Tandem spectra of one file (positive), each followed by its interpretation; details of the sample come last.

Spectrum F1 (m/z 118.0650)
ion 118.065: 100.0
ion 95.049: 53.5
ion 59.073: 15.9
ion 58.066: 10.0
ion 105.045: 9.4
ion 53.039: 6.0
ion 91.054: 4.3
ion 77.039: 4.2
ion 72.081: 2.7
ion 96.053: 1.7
Tentative composition C8H8N+. RT = 4.1 min

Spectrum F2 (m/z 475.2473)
ion 475.248: 100.0 = C22H39N2O7S+ precursor
ion 85.029: 99.2 = C4H5O2+
ion 253.143: 54.8 = C14H21O4+
ion 130.050: 54.2 = C5H8NO3+
ion 151.112: 19.5 = C10H15O+
ion 60.081: 17.8 = C3H10N+
ion 169.122: 17.0 = C10H17O2+
ion 122.027: 16.8 = C3H8NO2S+
ion 164.038: 16.2 = C5H10NO3S+
ion 204.106: 13.3 = C9H18NO2S+
Ion C22H39N2O7S+, likely [M+H]+ of C22H38N2O7S; structure open. RT = 3.1 min.
Structure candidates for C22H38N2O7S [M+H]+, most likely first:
  11% CCCCCC=CC(CC(=O)OC(CC(=O)[O-])C[N+](C)(C)C)SCC(NC(C)=O)C(=O)O (in silico)
  5% CCCCCC=CC(CC(=O)OC(CCC(=O)[O-])[N+](C)(C)C)SCC(NC(C)=O)C(=O)O (in silico)
  84% none of these

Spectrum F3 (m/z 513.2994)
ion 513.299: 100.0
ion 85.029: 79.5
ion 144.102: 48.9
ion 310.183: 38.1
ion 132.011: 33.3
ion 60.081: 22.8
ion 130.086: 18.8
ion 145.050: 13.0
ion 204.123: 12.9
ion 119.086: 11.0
By mass alone: 119.086 C9H11+, 85.029 C4H5O2+, 60.081 C3H10N+. Often a marker: 85.029 (the acylcarnitine marker); isomers are possible. Ranked ion formulas (unconfirmed): C26H45N2O6S+ (score 0.41, explains 100%). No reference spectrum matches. RT = 3.8 min

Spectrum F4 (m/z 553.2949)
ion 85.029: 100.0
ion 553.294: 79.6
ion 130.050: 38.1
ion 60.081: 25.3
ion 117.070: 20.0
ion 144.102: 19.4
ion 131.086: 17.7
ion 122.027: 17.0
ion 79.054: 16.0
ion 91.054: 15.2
By mass alone: 144.102 C7H14NO2+, 131.086 C10H11+, 130.050 C5H8NO3+, 117.070 C9H9+, 91.054 C7H7+, 85.029 C4H5O2+, 79.054 C6H7+, 60.081 C3H10N+. Often a marker: 91.054 (benzyl or tropylium), 85.029 (the acylcarnitine marker); isomers are possible. Ranked ion formulas (unconfirmed): C28H45N2O7S+ (score 0.11, explains 100%). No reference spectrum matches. RT = 4.0 min

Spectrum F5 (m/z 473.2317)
ion 85.029: 100.0 = C4H5O2+
ion 473.232: 66.5 = C22H37N2O7S+ precursor
ion 251.128: 34.8 = C14H19O4+
ion 130.086: 19.7 = C6H12NO2+
ion 60.081: 18.1 = C3H10N+
ion 121.101: 16.5 = C9H13+
ion 122.027: 15.3 = C3H8NO2S+
ion 93.070: 11.9 = C7H9+
ion 144.102: 11.6 = C7H14NO2+
ion 79.054: 10.9 = C6H7+
Tentative composition C22H37N2O7S+. RT = 3.0 min.
Structure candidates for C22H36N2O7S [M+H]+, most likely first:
  13% CCC=CCC=CC(CC(=O)OC(CC(=O)[O-])C[N+](C)(C)C)SCC(NC(C)=O)C(=O)O (in silico)
  87% none of these

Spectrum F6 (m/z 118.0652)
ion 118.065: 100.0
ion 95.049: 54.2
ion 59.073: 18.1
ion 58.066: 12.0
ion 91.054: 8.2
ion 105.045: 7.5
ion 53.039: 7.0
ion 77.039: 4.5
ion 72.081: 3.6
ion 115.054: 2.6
Composition C8H8N+; not identified further. RT = 3.6 min

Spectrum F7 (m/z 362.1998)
ion 344.189: 100.0 = C17H30NO4S+ loss of H2O
ion 209.136: 53.8 = C13H21S+ loss of C4H11NO5
ion 240.196: 32.8 = C14H26NO2+ loss of C3H6O3S
ion 111.026: 22.6 = C6H7S+
ion 97.011: 15.6 = C5H5S+
ion 194.190: 14.6 = C13H24N+ loss of C4H8O5S
ion 255.141: 11.6 = C14H23O2S+ loss of C3H9NO3
ion 81.070: 9.4 = C6H9+
ion 298.183: 8.3 = C16H28NO2S+ loss of CH2O2 + H2O
ion 93.070: 7.2 = C7H9+
Ion C17H32NO5S+, likely [M+H]+ of C17H31NO5S; structure open. RT = 3.5 min

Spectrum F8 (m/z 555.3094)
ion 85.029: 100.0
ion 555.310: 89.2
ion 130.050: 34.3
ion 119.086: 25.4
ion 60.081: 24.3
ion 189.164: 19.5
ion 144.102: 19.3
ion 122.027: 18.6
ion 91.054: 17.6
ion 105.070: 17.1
By mass alone: 130.050 C5H8NO3+, 119.086 C9H11+, 105.070 C8H9+, 91.054 C7H7+, 85.029 C4H5O2+, 60.081 C3H10N+. Often a marker: 91.054 (benzyl or tropylium), 85.029 (the acylcarnitine marker); isomers are possible. Ranked ion formulas (unconfirmed): C28H47N2O7S+ (score 0.20, explains 100%). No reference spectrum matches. RT = 4.2 min

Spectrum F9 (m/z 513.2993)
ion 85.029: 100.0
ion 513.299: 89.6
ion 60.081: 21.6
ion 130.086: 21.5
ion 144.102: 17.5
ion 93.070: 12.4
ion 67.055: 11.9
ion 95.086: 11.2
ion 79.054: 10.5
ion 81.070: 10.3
By mass alone: 95.086 C7H11+, 93.070 C7H9+, 85.029 C4H5O2+, 81.070 C6H9+, 79.054 C6H7+, 67.055 C5H7+, 60.081 C3H10N+. Often a marker: 85.029 (the acylcarnitine marker); isomers are possible. Ranked ion formulas (unconfirmed): C26H45N2O6S+ (score 0.39, explains 100%). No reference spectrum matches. RT = 3.5 min

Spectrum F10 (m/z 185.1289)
ion 126.091: 100.0 = C7H12NO+ loss of C2H5NO
ion 125.107: 24.1 = C7H13N2+ loss of C2H4O2
ion 185.129: 19.7 = C9H17N2O2+ precursor
ion 84.960: 15.2
ion 143.118: 13.6 = C7H15N2O+ loss of C2H2O
ion 100.076: 7.3 = C5H10NO+ loss of C4H7NO
ion 98.060: 6.4 = C5H8NO+ loss of C4H9NO
ion 83.086: 5.5 = C6H11+ loss of C3H6N2O2
ion 109.065: 4.4 = C7H9O+ loss of C2H8N2O
ion 102.970: 3.5
Ion C9H17N2O2+, likely [M+H]+ of C9H16N2O2; structure open. RT = 4.2 min.
Structure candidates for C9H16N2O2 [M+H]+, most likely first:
  51% N-[3-(2-oxopyrrolidin-1-yl)propyl]acetamide, CC(=O)NCCCN1CCCC1=O
  49% none of these

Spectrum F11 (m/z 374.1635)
ion 207.138: 100.0 = C13H19O2+ loss of C4H9NO4S
ion 235.133: 33.3 = C14H19O3+ loss of C3H9NO3S
ion 189.127: 29.1 = C13H17O+ loss of C4H11NO5S
ion 374.164: 28.9 = C17H28NO6S+ precursor
ion 147.117: 28.2 = C11H15+
ion 217.123: 25.3 = C14H17O2+ loss of C3H11NO4S
ion 161.133: 21.3 = C12H17+
ion 171.117: 20.0 = C13H15+
ion 253.143: 15.4 = C14H21O4+ loss of C3H7NO2S
ion 93.070: 14.4 = C7H9+
Tentative composition C17H28NO6S+. RT = 2.7 min

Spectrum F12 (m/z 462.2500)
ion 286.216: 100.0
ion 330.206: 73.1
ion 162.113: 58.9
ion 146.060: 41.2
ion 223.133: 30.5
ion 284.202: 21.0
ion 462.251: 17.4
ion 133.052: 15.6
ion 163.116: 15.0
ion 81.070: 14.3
Neutral losses: C5H8O4 to 330.206. By mass alone: 81.070 C6H9+. Ranked ion formulas (unconfirmed): C25H36NO7+ (score 0.32, explains 85%). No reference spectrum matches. RT = 4.2 min

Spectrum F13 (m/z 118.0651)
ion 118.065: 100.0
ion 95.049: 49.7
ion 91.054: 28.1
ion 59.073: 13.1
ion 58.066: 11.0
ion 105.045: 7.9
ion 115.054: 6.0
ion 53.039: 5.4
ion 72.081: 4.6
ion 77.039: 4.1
Composition C8H8N+; not identified further. RT = 2.9 min

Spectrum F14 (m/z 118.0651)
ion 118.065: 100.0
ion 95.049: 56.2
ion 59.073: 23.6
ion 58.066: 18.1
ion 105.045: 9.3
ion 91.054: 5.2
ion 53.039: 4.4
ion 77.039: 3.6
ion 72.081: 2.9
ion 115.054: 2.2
Composition C8H8N+; not identified further. RT = 4.0 min

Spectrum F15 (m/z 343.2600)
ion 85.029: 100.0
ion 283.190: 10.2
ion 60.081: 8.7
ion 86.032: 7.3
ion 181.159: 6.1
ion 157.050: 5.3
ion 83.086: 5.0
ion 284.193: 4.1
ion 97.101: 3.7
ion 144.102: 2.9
By mass alone: 85.029 C4H5O2+, 60.081 C3H10N+. Often a marker: 85.029 (the acylcarnitine marker); isomers are possible. Ranked ion formulas (unconfirmed): C18H35N2O4+ (score 0.17, explains 87%). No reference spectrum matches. RT = 4.3 min

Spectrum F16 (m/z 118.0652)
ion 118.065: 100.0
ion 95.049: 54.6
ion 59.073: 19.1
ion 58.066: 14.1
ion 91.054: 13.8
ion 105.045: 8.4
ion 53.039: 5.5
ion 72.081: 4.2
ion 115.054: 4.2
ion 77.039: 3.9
Composition C8H8N+; not identified further. RT = 3.4 min

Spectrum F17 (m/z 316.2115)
ion 316.212: 100.0 = C16H30NO5+ precursor
ion 113.096: 98.7 = C7H13O+
ion 95.086: 91.4 = C7H11+
ion 85.029: 18.7 = C4H5O2+
ion 60.081: 16.6 = C3H10N+
ion 170.060: 12.0
ion 257.138: 10.7 = C13H21O5+ loss of C3H9N
ion 155.107: 6.4 = C9H15O2+ loss of C7H15NO3
ion 144.102: 5.1 = C7H14NO2+ loss of C9H16O3
ion 145.050: 4.3 = C6H9O4+ loss of C10H21NO
Ion C16H30NO5+, likely [M+H]+ of C16H29NO5; structure open. RT = 2.6 min

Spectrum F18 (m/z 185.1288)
ion 126.091: 100.0 = C7H12NO+ loss of C2H5NO
ion 125.107: 26.1 = C7H13N2+ loss of C2H4O2
ion 185.129: 21.9 = C9H17N2O2+ precursor
ion 143.118: 13.6 = C7H15N2O+ loss of C2H2O
ion 84.960: 13.1
ion 100.076: 6.8 = C5H10NO+ loss of C4H7NO
ion 98.060: 5.8 = C5H8NO+ loss of C4H9NO
ion 83.086: 5.8 = C6H11+ loss of C3H6N2O2
ion 109.065: 4.7 = C7H9O+ loss of C2H8N2O
ion 102.970: 3.2
[M+H]+ of C9H16N2O2; a weak lead is N-[3-(2-oxopyrrolidin-1-yl)propyl]acetamide, CC(=O)NCCCN1CCCC1=O or something close to it. Class: Pyrrolidines. RT = 4.0 min.
Structure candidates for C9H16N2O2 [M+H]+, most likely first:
  46% N-[3-(2-oxopyrrolidin-1-yl)propyl]acetamide, CC(=O)NCCCN1CCCC1=O
  54% none of these

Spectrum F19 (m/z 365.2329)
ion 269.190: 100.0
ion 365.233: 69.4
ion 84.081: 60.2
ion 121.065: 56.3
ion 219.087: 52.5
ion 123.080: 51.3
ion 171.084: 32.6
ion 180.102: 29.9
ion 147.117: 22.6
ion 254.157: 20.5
By mass alone: 147.117 C11H15+, 84.081 C5H10N+. Often a marker: 84.081 (lysine or pipecolate immonium); isomers are possible. Formula: undetermined. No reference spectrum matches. RT = 3.0 min

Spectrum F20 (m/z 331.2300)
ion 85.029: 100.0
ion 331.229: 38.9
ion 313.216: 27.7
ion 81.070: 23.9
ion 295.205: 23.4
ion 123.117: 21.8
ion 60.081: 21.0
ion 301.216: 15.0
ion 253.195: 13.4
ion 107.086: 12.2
Ion C17H32NO5+, likely [M+H]+ of C17H31NO5; structure open. What was isolated is the M+1 isotope of that ion. RT = 3.2 min

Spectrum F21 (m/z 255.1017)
ion 209.096: 100.0 = C15H13O+ loss of CH2O2
ion 105.034: 63.3 = C7H5O+ benzoyl
ion 223.170: 14.5
ion 255.101: 13.9 = C16H15O3+ precursor
ion 177.055: 10.0 = C10H9O3+ (piece *C(=O)c1cccc(C(C)C(=O)O)c1)
ion 210.100: 6.7
ion 205.159: 5.8
ion 194.073: 5.6
ion 95.086: 4.6
ion 107.086: 4.4 = C8H11+ loss of C8H4O3
[M+H]+ of C16H14O3, probably Ketoprofen, CC(C(=O)O)c1cccc(C(=O)c2ccccc2)c1. Class: Benzene and substituted derivatives. RT = 4.0 min.
Structure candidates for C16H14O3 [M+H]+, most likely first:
  71% Ketoprofen, CC(C(=O)O)c1cccc(C(=O)c2ccccc2)c1
  29% none of these

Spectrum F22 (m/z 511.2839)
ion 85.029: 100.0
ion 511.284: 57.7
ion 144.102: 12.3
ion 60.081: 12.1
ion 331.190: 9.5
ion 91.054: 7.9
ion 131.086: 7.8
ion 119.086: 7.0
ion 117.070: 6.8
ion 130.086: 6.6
By mass alone: 144.102 C7H14NO2+, 131.086 C10H11+, 130.086 C6H12NO2+, 119.086 C9H11+, 117.070 C9H9+, 91.054 C7H7+, 85.029 C4H5O2+, 60.081 C3H10N+. Often a marker: 85.029 (the acylcarnitine marker); isomers are possible. Ranked ion formulas (unconfirmed): C26H43N2O6S+ (score 0.34, explains 100%). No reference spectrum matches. RT = 3.4 min

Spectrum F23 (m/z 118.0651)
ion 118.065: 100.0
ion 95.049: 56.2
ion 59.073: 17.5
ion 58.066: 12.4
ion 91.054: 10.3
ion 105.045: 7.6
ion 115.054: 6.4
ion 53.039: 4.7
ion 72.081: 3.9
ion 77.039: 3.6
Composition C8H8N+; not identified further. RT = 3.3 min

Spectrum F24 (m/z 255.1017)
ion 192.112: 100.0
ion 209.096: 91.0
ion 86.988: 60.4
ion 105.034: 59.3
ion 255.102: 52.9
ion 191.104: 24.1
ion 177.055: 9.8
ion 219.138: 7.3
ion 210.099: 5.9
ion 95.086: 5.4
Composition C16H15O3+; not identified further. A better scan would help confirm this. RT = 3.1 min

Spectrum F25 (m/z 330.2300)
ion 330.227: 100.0 = C17H32NO5+ precursor
ion 85.029: 95.9 = C4H5O2+
ion 109.101: 75.3 = C8H13+
ion 127.112: 38.5 = C8H15O+
ion 60.081: 20.2 = C3H10N+
ion 67.055: 16.0 = C5H7+
ion 145.050: 10.7 = C6H9O4+ loss of C11H23NO
ion 144.102: 6.4 = C7H14NO2+ loss of C10H18O3
ion 271.154: 5.9 = C14H23O5+ loss of C3H9N
ion 125.096: 5.4 = C8H13O+
Tentative composition C17H32NO5+. RT = 3.0 min

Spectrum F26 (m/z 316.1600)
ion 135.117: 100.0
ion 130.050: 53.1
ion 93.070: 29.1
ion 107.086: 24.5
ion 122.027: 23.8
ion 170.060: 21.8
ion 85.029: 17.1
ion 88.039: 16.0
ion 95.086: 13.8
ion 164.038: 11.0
By mass alone: 107.086 C8H11+, 95.086 C7H11+, 93.070 C7H9+, 88.039 C3H6NO2+, 85.029 C4H5O2+. Formula: undetermined. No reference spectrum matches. RT = 3.0 min

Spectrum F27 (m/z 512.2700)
ion 85.029: 100.0 = C4H5O2+
ion 512.268: 79.5 = C26H42NO7S+ precursor
ion 130.086: 28.6 = C6H12NO2+
ion 60.081: 22.7 = C3H10N+
ion 144.102: 12.6 = C7H14NO2+
ion 93.070: 12.1 = C7H9+
ion 187.148: 11.8 = C14H19+
ion 145.101: 11.3 = C11H13+
ion 119.086: 10.6 = C9H11+
ion 79.055: 10.4 = C6H7+
Tentative composition C26H42NO7S+. A better scan would help confirm this. RT = 4.2 min.
Structure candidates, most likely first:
  14% CC(CCC(=O)NCC(=O)O)C1CCC2C3CC=C4CC(OS(=O)(=O)O)CCC4(C)C3CCC12C as [M+H]+
  3% CC(CCC(=O)NCC(=O)O)C1CCC2C3C(O)CC4CC(OS(=O)(=O)O)CCC4(C)C3CCC12C as [M+H-H2O]+
  83% none of these

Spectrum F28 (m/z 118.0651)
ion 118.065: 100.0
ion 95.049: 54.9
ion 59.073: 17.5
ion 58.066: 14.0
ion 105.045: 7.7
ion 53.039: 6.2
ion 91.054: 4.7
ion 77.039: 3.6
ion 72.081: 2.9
Tentative composition C8H8N+. RT = 4.3 min

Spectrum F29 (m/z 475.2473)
ion 85.029: 100.0 = C4H5O2+
ion 475.247: 73.6 = C22H39N2O7S+ precursor
ion 253.143: 38.9 = C14H21O4+
ion 130.086: 18.9 = C6H12NO2+
ion 122.027: 17.9 = C3H8NO2S+
ion 151.112: 16.3 = C10H15O+
ion 60.081: 15.7 = C3H10N+
ion 169.122: 15.4 = C10H17O2+
ion 164.038: 13.4 = C5H10NO3S+
ion 123.117: 10.4 = C9H15+
Ion C22H39N2O7S+, likely [M+H]+ of C22H38N2O7S; structure open. RT = 3.3 min.
Structure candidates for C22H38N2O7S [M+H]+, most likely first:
  15% CCCCCC=CC(CC(=O)OC(CC(=O)[O-])C[N+](C)(C)C)SCC(NC(C)=O)C(=O)O (in silico)
  85% none of these

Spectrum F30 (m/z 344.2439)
ion 344.244: 100.0 = C18H34NO5+ precursor
ion 123.117: 87.6 = C9H15+
ion 81.070: 63.7 = C6H9+
ion 141.127: 53.0 = C9H17O+
ion 67.055: 26.7 = C5H7+
ion 60.081: 20.4 = C3H10N+
ion 85.029: 18.4 = C4H5O2+
ion 285.169: 7.0 = C15H25O5+ loss of C3H9N
ion 209.136: 6.8
ion 144.102: 6.1 = C7H14NO2+
Ion C18H34NO5+, likely [M+H]+ of C18H33NO5; structure open. RT = 3.4 min

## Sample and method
Source: Homo sapiens
Mass spectrometer: Q Exactive
Material: urine
Extract: methanol
Method: C18 positive ESI, Q Exactive
Clinical group: healthy
Title: Amerindians UrbanizationGradient
Tags: feces, urine, skin, urban
